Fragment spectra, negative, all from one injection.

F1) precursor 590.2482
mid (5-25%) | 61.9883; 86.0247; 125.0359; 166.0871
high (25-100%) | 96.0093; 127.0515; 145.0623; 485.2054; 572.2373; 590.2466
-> Losses from the precursor: H2O to 572.2373. Small ions: 145.0623 C5H9N2O3-, 127.0515 C5H7N2O2-, 125.0359 C5H5N2O2-, 96.0093 C4H2NO2-, 86.0247 C3H4NO2-. Collision energy 27.5.

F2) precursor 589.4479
high (25-100%) | 237.1861 [C15H25O2-]
-> Tentative composition C36H61O6-. (p = 0.73). Collision energy 27.5.

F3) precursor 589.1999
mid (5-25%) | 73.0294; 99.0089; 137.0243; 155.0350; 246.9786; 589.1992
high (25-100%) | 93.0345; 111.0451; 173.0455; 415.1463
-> Tentative formulas, best first: C22H37O18- (95% of fragment height). If C22H37O18-: fragment formulas: 415.1463 C15H27O13-, 173.0455 C7H9O5-, 155.0350 C7H7O4-, 137.0243 C7H5O3-, 111.0451 C6H7O2-, 99.0089 C4H3O3-, 93.0345 C6H5O-, 73.0294 C3H5O2-. Collision energy 27.5.

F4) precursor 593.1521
mid (5-25%) | 69.0344 [C4H5O-]; 93.0341 [C6H5O-]; 173.0446; 227.0343 [C13H7O4-]; 255.0301; 257.0456 [C14H9O5-]; 329.1383
high (25-100%) | 284.0329 [C15H8O6-•]; 285.0408 [C15H9O6-]; 593.1506 [C27H29O15- precursor]
-> Tentatively kaempferol-3-O-rutinoside, CC1OC(OCC2OC(Oc3c(-c4ccc(O)cc4)oc4cc(O)cc(O)c4c3=O)C(O)C(O)C2O)C(O)C(O)C1O or a related isomer (C27H30O15, [M-H]-). (p = 0.64). Collision energy 27.5.
Possible structures for C27H30O15 [M-H]- (probability): kaempferol-3-O-rutinoside, CC1OC(OCC2OC(Oc3c(-c4ccc(O)cc4)oc4cc(O)cc(O)c4c3=O)C(O)C(O)C2O)C(O)C(O)C1O 64% | Kaempferol-3-O-glucoside-3''-rhamnoside, CC1OC(OC2C(O)C(CO)OC(Oc3c(-c4ccc(O)cc4)oc4cc(O)cc(O)c4c3=O)C2O)C(O)C(O)C1O 3% | Kaempferol-7-O-neohesperidoside, CC1OC(OC2C(Oc3c(-c4ccc(O)cc4)oc4cc(O)cc(O)c4c3=O)OC(CO)C(O)C2O)C(O)C(O)C1O 3% | other 30%

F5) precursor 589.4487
mid (5-25%) | 124.0048; 165.1283 [C11H17O-]; 377.2851; 435.2019; 502.0595; 551.3273; 558.3792
high (25-100%) | 279.2329 [C18H31O2-]; 291.1974 [C18H27O3-]; 309.2080 [C18H29O4-]
-> Tentative composition C36H61O6-. (p = 0.63). Collision energy 27.5.

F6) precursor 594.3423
low (0-5%) | 594.3439 [C28H53NO10P- precursor]
mid (5-25%) | 59.0139 [C2H3O2-]; 78.9590 [O3P-]; 152.9953 [C3H6O5P-]; 224.0696 [C7H15NO5P-]
high (25-100%) | 171.1026 [C9H15O3-]; 277.2177 [C18H29O2-]; 295.2278 [C18H31O3-]; 520.3049 [C25H47NO8P- loss of C3H6O2]
-> Tentatively the lipid LPC 18:2;O (C26H50NO8P, [M+CH3COO]-). (p = 0.83). Collision energy 27.5.

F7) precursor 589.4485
mid (5-25%) | 197.1188 [C11H17O3-]; 211.1344 [C12H19O3-]; 251.1648 [C15H23O3-]; 293.2119 [C18H29O3-]
high (25-100%) | 171.1028 [C9H15O3-]; 277.2172 [C18H29O2-]; 279.2327 [C18H31O2-]; 309.2075 [C18H29O4-]; 311.2239 [C18H31O4-]; 589.4473 [C36H61O6- precursor]
-> Tentative composition C36H61O6-. (p = 0.75). Collision energy 27.5.

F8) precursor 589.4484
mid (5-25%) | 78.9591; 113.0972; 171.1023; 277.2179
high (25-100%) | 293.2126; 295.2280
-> Tentative formulas, best first: C36H61O6- (75% of fragment height). If C36H61O6-: fragments: 295.2280 C18H31O3-, 293.2126 C18H29O3-, 277.2179 C18H29O2-, 171.1023 C9H15O3-, 113.0972 C7H13O-. Collision energy 27.5.

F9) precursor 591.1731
low (0-5%) | 83.0503 [C5H7O-]; 93.0347 [C6H5O-]
mid (5-25%) | 81.0346 [C5H5O-]; 137.0249 [C7H5O3-]; 391.1405 [C20H23O8-]; 591.1746 [C28H31O14- precursor]
high (25-100%) | 111.0451 [C6H7O2-]; 127.0400 [C6H7O3-]; 155.0350 [C7H7O4-]; 199.0249 [C8H7O6-]
-> Tentative composition C28H31O14-. (p = 0.51). Collision energy 27.5.

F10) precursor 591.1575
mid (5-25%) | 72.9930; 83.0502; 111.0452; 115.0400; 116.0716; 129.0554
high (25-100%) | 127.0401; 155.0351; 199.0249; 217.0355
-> Small ions: 155.0351 C7H7O4-, 127.0401 C6H7O3-, 116.0716 C5H10NO2-, 115.0400 C5H7O3-, 111.0452 C6H7O2-, 83.0502 C5H7O-, 72.9930 C2HO3-. Collision energy 27.5.

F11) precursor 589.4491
mid (5-25%) | 171.1024 [C9H15O3-]; 183.1390 [C11H19O2-]; 211.1341 [C12H19O3-]; 277.2173 [C18H29O2-]; 291.1967 [C18H27O3-]; 293.2127 [C18H29O3-]; 309.2070 [C18H29O4-]; 311.2234 [C18H31O4-]
high (25-100%) | 279.2333 [C18H31O2-]; 589.4465 [C36H61O6- precursor]
-> Tentative composition C36H61O6-. (p = 0.75). Collision energy 27.5.

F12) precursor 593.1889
mid (5-25%) | 59.0136 [C2H3O2-]; 71.0136 [C3H3O2-]; 166.0271 [C8H6O4-•]; 387.1093 [C20H19O8-]; 402.1321 [C21H22O8-•]; 417.1567 [C22H25O8- loss of C6H8O6]; 505.1725 [C25H29O11- loss of C3H4O3]
high (25-100%) | 87.0087 [C3H3O3-]; 181.0509 [C9H9O4-]; 593.1855 [C28H33O14- precursor]
-> Ion C28H33O14-, likely [M-H]- of C28H34O14; structure open. (p = 0.85). Collision energy 27.5.

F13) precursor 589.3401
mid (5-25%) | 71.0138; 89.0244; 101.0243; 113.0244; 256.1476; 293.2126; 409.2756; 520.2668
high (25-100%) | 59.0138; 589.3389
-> Losses from the precursor: C6H12O6 to 409.2756. Small ions: 113.0244 C5H5O3-, 101.0243 C4H5O3-, 89.0244 C3H5O3-, 71.0138 C3H3O2-, 59.0138 C2H3O2-. Possible markers: 113.0244 (hexuronic acid or hexose fragment), 89.0244 (lactate). Collision energy 27.5.

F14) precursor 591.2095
mid (5-25%) | 85.0295 [C4H5O2-]; 113.0245 [C5H5O3-]; 119.0349 [C4H7O4-]; 179.0558 [C6H11O6-]; 391.2328
high (25-100%) | 59.0139 [C2H3O2-]; 71.0138 [C3H3O2-]; 89.0244 [C3H5O3-]; 101.0243 [C4H5O3-]; 531.1882 [C27H31O11- loss of C2H4O2]
-> Tentative composition C29H35O13-. (p = 0.51). Collision energy 27.5.

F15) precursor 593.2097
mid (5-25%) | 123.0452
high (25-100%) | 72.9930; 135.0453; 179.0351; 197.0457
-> Tentative formulas, best first: C25H37O16- (100% of fragment height). If C25H37O16-: assigned ions: 197.0457 C9H9O5-, 179.0351 C9H7O4-, 135.0453 C8H7O2-, 123.0452 C7H7O2-, 72.9930 C2HO3-. Collision energy 27.5.

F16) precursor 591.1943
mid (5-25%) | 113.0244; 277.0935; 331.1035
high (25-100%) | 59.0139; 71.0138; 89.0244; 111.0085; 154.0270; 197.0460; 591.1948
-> Tentative formulas, best first: C25H35O16- (100% of fragment height). If C25H35O16-: fragments: 331.1035 C14H19O9-, 277.0935 C11H17O8-, 197.0460 C9H9O5-, 113.0244 C5H5O3-, 111.0085 C5H3O3-, 89.0244 C3H5O3-, 71.0138 C3H3O2-, 59.0139 C2H3O2-. Collision energy 27.5.

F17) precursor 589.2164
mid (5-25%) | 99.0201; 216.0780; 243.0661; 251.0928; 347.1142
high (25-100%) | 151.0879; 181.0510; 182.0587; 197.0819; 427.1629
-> Losses from the precursor: C6H10O5 to 427.1629. Small ions: 151.0879 C8H11N2O-, 99.0201 C3H3N2O2-. Collision energy 27.5.

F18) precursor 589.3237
mid (5-25%) | 59.0138 [C2H3O2-]; 89.0245 [C3H5O3-]; 101.0243 [C4H5O3-]; 171.1031 [C9H15O3-]; 511.2905 [C27H43O9- loss of C2H6O3]; 529.3028 [C27H45O10- loss of C2H4O2]
high (25-100%) | 235.1705 [C15H23O2-]; 253.0930 [C9H17O8-]; 275.2019 [C18H27O2-]; 293.2126 [C18H29O3-]
-> Tentatively the lipid MGMG 19:3;O (C28H48O10, [M+HCOO]-). (p = 0.52). Collision energy 27.5.

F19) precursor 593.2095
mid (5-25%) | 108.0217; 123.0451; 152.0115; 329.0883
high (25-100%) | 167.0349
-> Tentative formulas, best first: C25H37O16- (100% of fragment height). If C25H37O16-: assigned ions: 329.0883 C14H17O9-, 167.0349 C8H7O4-, 123.0451 C7H7O2-. Collision energy 27.5.

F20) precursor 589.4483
mid (5-25%) | 137.0974 [C9H13O-]; 197.1182 [C11H17O3-]; 211.1346 [C12H19O3-]; 277.2169 [C18H29O2-]; 291.1974 [C18H27O3-]; 311.2226 [C18H31O4-]
high (25-100%) | 171.1029 [C9H15O3-]; 279.2328 [C18H31O2-]; 309.2073 [C18H29O4-]; 589.4462 [C36H61O6- precursor]
-> Tentative composition C36H61O6-. (p = 0.75). Collision energy 27.5.

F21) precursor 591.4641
mid (5-25%) | 141.1285 [C9H17O-]; 249.2224 [C17H29O-]
high (25-100%) | 295.2282 [C18H31O3-]
-> Tentative composition C36H63O6-. (p = 0.84). Collision energy 27.5.

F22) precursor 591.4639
high (25-100%) | 171.1028 [C9H15O3-]; 277.2173 [C18H29O2-]; 295.2282 [C18H31O3-]
-> Tentative composition C36H63O6-. (p = 0.51). Collision energy 27.5.

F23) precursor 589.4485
mid (5-25%) | 171.1028 [C9H15O3-]; 197.1183 [C11H17O3-]; 199.1347 [C11H19O3-]; 293.2129 [C18H29O3-]; 309.2069 [C18H29O4-]
high (25-100%) | 211.1341 [C12H19O3-]; 277.2174 [C18H29O2-]; 279.2328 [C18H31O2-]; 311.2231 [C18H31O4-]; 589.4486 [C36H61O6- precursor]
-> Tentative composition C36H61O6-. (p = 0.75). Collision energy 27.5.

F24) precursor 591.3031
mid (5-25%) | 59.0138 [C2H3O2-]; 131.0350 [C5H7O4-]; 531.2798 [C26H43O11- loss of C2H4O2]; 591.2986 [C28H47O13- precursor]
high (25-100%) | 369.2285 [C20H33O6-]
-> Tentative composition C28H47O13-. (p = 0.72). Collision energy 27.5.

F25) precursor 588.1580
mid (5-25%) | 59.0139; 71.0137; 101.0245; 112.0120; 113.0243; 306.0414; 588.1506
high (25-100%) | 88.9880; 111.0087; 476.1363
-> Small ions: 113.0243 C5H5O3-, 111.0087 C5H3O3-, 101.0245 C4H5O3-, 71.0137 C3H3O2-, 59.0139 C2H3O2-. Possible markers: 113.0243 (hexuronic acid or hexose fragment). Collision energy 27.5.

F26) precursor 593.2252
low (0-5%) | 85.0294 [C4H5O2-]
mid (5-25%) | 71.0139 [C3H3O2-]; 101.0246 [C4H5O3-]; 113.0246 [C5H5O3-]; 161.0455 [C6H9O5-]
high (25-100%) | 59.0139 [C2H3O2-]
-> Ion C29H37O13-, likely [M-H]- of C29H38O13; structure open. (p = 0.72). Collision energy 27.5.

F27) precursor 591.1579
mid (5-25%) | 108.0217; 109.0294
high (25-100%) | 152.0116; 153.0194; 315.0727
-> Tentative formulas, best first: C24H31O17- (100% of fragment height). Top candidate: [M-H]- of C24H32O17. If C24H31O17-: fragment formulas: 315.0727 C13H15O9-, 153.0194 C7H5O4-, 109.0294 C6H5O2-. Collision energy 27.5.

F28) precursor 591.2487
mid (5-25%) | 78.9859 [CH3O2S-]; 79.9574; 94.9808 [CH3O3S-]; 148.9913 [C4H5O4S-]; 152.9862 [C3H5O5S-]; 164.9861 [C4H5O5S-]; 225.0076 [C6H9O7S-]; 299.0439 [C9H15O9S-]
high (25-100%) | 80.9651 [HO3S-]; 591.2487 [C27H43O12S- precursor]
-> Ion C27H43O12S-, likely [M-H]- of C27H44O12S; structure open. (p = 0.77). Collision energy 27.5.

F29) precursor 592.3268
low (0-5%) | 242.0805 [C7H17NO6P-]
mid (5-25%) | 59.0138 [C2H3O2-]; 78.9591 [O3P-]; 113.0976 [C7H13O-]; 185.1185 [C10H17O3-]; 532.3070 [C26H47NO8P- loss of C2H4O2]
high (25-100%) | 293.2126 [C18H29O3-]; 518.2892 [C25H45NO8P- loss of C3H6O2]
-> Tentatively the lipid LPC 18:3;O (C26H48NO8P, [M+CH3COO]-). (p = 0.72). Collision energy 27.5.

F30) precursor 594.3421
low (0-5%) | 242.0798 [C7H17NO6P-]
mid (5-25%) | 59.0138 [C2H3O2-]; 78.9592 [O3P-]; 594.3470 [C28H53NO10P- precursor]
high (25-100%) | 195.1392 [C12H19O2-]; 277.2175 [C18H29O2-]; 295.2281 [C18H31O3-]; 520.3048 [C25H47NO8P- loss of C3H6O2]
-> Tentatively the lipid LPC 18:2;O (C26H50NO8P, [M+CH3COO]-). (p = 0.86). Collision energy 27.5.

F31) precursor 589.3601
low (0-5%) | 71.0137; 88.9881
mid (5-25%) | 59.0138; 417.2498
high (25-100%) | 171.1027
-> Tentative formulas, best first: C30H53O11- (100% of fragment height). If C30H53O11-: fragments: 417.2498 C21H37O8-, 171.1027 C9H15O3-, 88.9881 C2HO4-, 71.0137 C3H3O2-, 59.0138 C2H3O2-. Collision energy 27.5.

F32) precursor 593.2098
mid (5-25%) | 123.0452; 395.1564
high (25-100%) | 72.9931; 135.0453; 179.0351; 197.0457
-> Tentative formulas, best first: C25H37O16- (98% of fragment height). If C25H37O16-: fragment formulas: 395.1564 C16H27O11-, 197.0457 C9H9O5-, 179.0351 C9H7O4-, 135.0453 C8H7O2-, 123.0452 C7H7O2-, 72.9931 C2HO3-. Collision energy 27.5.

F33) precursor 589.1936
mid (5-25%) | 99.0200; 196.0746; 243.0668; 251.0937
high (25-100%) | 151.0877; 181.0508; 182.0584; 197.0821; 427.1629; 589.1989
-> Tentative formulas, best first: C30H29N4O9- (100% of fragment height). Small ions: 151.0877 C8H11N2O-, 99.0200 C3H3N2O2-. Collision energy 27.5.

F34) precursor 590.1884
low (0-5%) | 61.9885
mid (5-25%) | 151.0402 [C8H7O3-]; 325.0964 [C18H15NO5-•]
high (25-100%) | 59.0138 [C2H3O2-]; 340.1189 [C19H18NO5-]; 368.1140 [C20H18NO6-]
-> Tentative composition C28H32NO13-. (p = 0.81). Collision energy 27.5.

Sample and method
Species named by the depositors: Coptis chinensis
MS platform: Q Exactive
Dataset: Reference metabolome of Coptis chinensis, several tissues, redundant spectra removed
